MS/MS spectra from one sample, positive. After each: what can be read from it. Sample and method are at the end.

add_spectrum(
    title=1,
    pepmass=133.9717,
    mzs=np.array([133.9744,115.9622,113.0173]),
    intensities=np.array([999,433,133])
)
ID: Precursor loses H2O to 115.9622. Best ion formula, uncertain: C3H4NOS2+. A better scan would help confirm this. Retention 477 s.

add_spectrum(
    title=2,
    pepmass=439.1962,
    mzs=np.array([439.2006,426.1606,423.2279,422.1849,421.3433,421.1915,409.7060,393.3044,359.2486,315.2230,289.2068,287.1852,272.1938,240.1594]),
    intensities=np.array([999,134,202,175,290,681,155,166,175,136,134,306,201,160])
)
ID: Best ion formula, uncertain: C21H28N4NaO5+. Retention 416 s.

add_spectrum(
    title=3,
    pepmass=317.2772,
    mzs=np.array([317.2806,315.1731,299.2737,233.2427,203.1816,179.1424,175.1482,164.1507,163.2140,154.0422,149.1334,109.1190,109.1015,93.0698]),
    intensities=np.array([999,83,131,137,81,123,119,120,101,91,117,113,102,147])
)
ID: No formula scored well. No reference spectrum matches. Retention 495 s.

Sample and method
Source: Homo sapiens
Mass spectrometer: maXis
Extract: ethanol-water 1:1
Material: facial skin swab
Method: C18 reverse phase, ESI positive, maXis
Clinical group: healthy
Study: Shiseido skin samples
